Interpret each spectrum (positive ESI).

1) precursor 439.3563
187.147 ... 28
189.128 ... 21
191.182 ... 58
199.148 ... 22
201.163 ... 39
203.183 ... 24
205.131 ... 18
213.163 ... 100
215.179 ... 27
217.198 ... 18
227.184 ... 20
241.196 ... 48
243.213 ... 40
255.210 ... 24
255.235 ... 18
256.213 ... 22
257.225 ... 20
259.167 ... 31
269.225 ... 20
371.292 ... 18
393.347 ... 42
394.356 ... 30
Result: The ion is C30H47O2+. tR 7.8 min.

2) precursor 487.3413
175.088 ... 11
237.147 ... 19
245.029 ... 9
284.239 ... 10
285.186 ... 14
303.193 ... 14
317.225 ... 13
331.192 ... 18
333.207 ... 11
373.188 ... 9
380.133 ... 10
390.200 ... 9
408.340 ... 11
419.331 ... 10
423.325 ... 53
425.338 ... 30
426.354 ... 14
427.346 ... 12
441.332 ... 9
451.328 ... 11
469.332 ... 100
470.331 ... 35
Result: Precursor loses H2O to 469.332, CH2O2 + H2O to 423.325. The ion is C30H47O5+. tR 7.8 min.

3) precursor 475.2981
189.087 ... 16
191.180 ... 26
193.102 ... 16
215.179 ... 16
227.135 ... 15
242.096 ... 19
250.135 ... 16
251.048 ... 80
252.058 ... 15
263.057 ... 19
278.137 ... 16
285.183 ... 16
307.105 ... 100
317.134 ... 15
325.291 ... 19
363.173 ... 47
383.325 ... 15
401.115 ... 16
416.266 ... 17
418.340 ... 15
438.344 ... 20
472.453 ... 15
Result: Best ion formula, uncertain: C28H44O4P+. A better scan would help confirm this. Some main peaks are unassigned, so the spectrum may be mixed. tR 7.8 min.

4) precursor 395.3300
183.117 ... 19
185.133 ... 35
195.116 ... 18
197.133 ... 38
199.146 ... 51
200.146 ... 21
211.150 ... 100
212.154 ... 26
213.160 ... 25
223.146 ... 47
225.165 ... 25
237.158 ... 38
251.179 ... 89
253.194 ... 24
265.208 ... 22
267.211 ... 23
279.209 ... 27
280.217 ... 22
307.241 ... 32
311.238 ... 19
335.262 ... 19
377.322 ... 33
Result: Best ion formula, uncertain: C28H43O+. A better scan would help confirm this. tR 7.8 min.

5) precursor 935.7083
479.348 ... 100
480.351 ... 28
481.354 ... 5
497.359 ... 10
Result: Best ion formula, uncertain: C60H96NaO6+. Confidence 0.79. tR 7.9 min.

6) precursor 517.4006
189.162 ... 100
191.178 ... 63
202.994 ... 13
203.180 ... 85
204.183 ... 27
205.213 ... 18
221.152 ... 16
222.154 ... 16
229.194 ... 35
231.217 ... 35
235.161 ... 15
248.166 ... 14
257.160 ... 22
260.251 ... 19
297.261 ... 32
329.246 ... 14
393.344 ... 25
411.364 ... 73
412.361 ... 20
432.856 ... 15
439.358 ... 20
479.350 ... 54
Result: Best ion formula, uncertain: C31H53N2O4+. tR 7.9 min.

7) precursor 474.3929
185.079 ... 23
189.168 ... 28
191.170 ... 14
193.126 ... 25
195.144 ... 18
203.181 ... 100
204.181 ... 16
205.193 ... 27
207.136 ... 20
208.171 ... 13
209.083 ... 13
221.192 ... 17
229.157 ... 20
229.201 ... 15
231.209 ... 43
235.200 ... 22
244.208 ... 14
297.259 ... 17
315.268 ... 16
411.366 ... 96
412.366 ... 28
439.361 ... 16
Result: The ion is C30H52NO3+. tR 7.9 min.

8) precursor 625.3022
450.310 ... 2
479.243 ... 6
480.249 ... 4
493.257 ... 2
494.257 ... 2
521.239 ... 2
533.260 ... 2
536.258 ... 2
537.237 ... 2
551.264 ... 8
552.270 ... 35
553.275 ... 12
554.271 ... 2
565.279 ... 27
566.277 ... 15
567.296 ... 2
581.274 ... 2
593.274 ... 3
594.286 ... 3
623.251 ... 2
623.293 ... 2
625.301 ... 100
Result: Precursor loses C2H4O2 to 565.279, C6H10O4 to 479.243. Ion C36H41N4O6+, likely [M+H]+ of C36H40N4O6; structure open. Confidence 0.73. tR 7.9 min.
Ranked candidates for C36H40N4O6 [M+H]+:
  COC(=O)CCC1=C(C)c2cc3[nH]c(cc3C)cc3[nH]c(cc4nc(cc1n2)C(CCC(=O)OC)=C4C)c(CCC(=O)OC)c3C (0.08)
  COC(=O)CCc1c2[nH]c(c1C)C=c1[nH]c(c(C)c1C(C)=O)=Cc1[nH]c(c(C)c1C(C)=O)C=c1[nH]c(c(CCC(=O)OC)c1C)=C2 (0.06)
  CCC1=C(C)C2=CC3=C(C=CO)C(C)(O)C(=CC4=NC(=CC5=NC(=CC1=N2)C(C)=C5CCC(=O)OC)C(CCC(=O)OC)=C4C)N3 (0.06)
  other (0.80)

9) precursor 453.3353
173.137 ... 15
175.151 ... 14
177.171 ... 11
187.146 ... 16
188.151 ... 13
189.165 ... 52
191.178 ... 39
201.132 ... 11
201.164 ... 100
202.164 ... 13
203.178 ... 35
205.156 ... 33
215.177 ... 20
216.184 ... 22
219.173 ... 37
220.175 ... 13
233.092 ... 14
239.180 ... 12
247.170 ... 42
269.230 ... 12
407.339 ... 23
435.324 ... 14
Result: Precursor loses H2O to 435.324. The ion is C30H45O3+. tR 7.9 min.

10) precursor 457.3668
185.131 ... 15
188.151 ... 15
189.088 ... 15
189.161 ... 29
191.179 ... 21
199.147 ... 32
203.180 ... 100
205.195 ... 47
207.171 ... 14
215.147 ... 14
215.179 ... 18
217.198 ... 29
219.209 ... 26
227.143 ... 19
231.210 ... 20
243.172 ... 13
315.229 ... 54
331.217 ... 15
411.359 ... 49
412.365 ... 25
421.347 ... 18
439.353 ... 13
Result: Precursor loses 2 H2O to 421.347. Ion C30H49O3+, likely [M+H]+ of C30H48O3; structure open. tR 8.0 min.

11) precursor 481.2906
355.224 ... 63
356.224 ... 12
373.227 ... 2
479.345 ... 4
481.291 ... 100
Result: Ion C28H42NaO5+, likely [M+Na]+ of C28H42O5; structure open. A better scan would help confirm this. Confidence 0.75. tR 8.0 min.
Ranked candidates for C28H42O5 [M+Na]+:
  Chaxine B, CC(C)C(C)C=CC(C)C1CCC2C(=CC(=O)OC3(C)CCC(O)CC3=O)C(=O)CCC21C (0.30)
  CC(C)C(C)C=CC(C)C1CCC2C(=CC(=O)OC3CCC(C)(O)C(=O)C3)C(=O)CCC21C (0.03)
  other (0.67)

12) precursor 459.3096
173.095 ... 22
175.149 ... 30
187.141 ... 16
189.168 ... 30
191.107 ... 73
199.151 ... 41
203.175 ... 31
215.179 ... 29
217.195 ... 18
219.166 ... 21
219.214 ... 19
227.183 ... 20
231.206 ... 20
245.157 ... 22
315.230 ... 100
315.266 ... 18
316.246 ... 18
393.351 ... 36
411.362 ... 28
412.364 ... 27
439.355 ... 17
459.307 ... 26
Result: Best ion formula, uncertain: C28H43O5+. Some main peaks are unassigned, so the spectrum may be mixed. tR 8.0 min.

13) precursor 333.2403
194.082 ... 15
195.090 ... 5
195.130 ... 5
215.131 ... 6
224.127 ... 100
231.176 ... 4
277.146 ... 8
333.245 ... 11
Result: Best ion formula, uncertain: C19H34NaO3+. This ion alone may not settle the call. Some main peaks are unassigned, so the spectrum may be mixed. tR 8.0 min.

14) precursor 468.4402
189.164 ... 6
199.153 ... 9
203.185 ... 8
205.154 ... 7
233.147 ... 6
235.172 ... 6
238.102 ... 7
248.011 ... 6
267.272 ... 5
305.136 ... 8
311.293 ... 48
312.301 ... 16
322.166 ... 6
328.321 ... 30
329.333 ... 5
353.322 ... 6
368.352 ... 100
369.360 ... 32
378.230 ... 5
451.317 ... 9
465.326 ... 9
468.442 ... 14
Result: The ion is C29H58NO3+. A better scan would help confirm this. Confidence 0.96. tR 8.1 min.

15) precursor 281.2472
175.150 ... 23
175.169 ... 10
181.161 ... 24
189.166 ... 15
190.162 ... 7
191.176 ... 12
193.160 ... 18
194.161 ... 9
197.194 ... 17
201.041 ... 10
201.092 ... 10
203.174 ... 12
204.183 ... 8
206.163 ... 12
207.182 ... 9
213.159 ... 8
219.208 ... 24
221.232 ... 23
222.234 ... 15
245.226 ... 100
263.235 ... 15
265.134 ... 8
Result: Precursor loses 2 H2O to 245.226. The ion is C18H33O2+. Some main peaks are unassigned, so the spectrum may be mixed. tR 8.1 min.

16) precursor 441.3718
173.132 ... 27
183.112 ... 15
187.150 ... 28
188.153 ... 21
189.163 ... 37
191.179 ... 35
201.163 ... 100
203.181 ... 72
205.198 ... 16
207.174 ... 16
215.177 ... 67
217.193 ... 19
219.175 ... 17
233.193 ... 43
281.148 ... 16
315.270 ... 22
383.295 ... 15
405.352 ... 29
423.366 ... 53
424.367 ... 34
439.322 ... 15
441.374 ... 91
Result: The ion is C30H49O2+. A better scan would help confirm this. tR 8.2 min.

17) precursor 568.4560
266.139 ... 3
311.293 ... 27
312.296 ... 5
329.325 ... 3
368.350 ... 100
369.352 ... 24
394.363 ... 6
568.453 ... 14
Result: Best ion formula, uncertain: C33H62NO6+. A better scan would help confirm this. tR 8.2 min.

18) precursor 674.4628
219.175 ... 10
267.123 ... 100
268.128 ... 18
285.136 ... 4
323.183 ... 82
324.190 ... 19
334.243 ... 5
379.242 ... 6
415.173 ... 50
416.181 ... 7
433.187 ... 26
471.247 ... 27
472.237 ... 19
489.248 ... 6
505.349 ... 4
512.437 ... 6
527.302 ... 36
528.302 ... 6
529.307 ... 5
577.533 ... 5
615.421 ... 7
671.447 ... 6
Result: Best ion formula, uncertain: C39H64NO8+. This ion alone may not settle the call. tR 8.2 min.

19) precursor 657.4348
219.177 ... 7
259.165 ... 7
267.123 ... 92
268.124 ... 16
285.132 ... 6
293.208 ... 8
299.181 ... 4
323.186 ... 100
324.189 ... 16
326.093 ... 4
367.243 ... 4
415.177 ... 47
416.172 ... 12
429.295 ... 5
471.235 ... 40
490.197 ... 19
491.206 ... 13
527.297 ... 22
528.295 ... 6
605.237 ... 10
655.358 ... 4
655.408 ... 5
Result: Tentatively CC(C)(C)c1cc(CCC(=O)OCC(CO)(CO)COC(=O)CCc2cc(C(C)(C)C)c(O)c(C(C)(C)C)c2)cc(C(C)(C)C)c1O (C39H60O8, [M+H]+). A better scan would help confirm this. Confidence 0.52. tR 8.2 min.
Ranked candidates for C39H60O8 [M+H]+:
  CC(C)(C)c1cc(CCC(=O)OCC(CO)(CO)COC(=O)CCc2cc(C(C)(C)C)c(O)c(C(C)(C)C)c2)cc(C(C)(C)C)c1O (0.52)
  other (0.48)

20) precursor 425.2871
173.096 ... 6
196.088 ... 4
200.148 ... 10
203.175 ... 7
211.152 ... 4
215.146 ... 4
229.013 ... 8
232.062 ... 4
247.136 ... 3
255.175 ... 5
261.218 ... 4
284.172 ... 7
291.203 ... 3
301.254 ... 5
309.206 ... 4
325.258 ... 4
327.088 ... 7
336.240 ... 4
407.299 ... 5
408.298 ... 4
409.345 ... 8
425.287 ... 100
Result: Best ion formula, uncertain: C22H42NaO6+. This ion alone may not settle the call. tR 8.2 min.

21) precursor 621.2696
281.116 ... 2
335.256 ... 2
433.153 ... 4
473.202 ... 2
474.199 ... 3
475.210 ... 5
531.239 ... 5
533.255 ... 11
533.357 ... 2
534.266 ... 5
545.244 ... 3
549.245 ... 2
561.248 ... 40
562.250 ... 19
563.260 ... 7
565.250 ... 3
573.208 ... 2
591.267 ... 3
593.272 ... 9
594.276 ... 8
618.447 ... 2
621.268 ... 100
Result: Precursor loses C2H4O2 to 561.248, C6H10O4 to 475.210. Ion C36H37N4O6+, likely [M+H]+ of C36H36N4O6; structure open. Likely class: Tetrapyrroles and derivatives. Confidence 0.73. tR 8.4 min.

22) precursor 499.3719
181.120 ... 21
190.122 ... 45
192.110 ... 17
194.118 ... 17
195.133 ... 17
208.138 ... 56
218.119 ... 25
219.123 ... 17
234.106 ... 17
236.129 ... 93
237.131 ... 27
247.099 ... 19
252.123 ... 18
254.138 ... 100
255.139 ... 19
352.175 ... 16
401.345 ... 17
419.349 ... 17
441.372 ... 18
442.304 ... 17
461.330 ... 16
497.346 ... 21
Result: Best ion formula, uncertain: C27H51N2O6+. This ion alone may not settle the call. tR 8.4 min.

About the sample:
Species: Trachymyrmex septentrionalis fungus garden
Acquired on: maXis
Study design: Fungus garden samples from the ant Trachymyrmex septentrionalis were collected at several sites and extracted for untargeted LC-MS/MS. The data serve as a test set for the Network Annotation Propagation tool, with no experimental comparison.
Extract: dichloromethane/methanol
Material: fungus garden
Method: C18 reversed phase, ESI, maXis Q-TOF
Title: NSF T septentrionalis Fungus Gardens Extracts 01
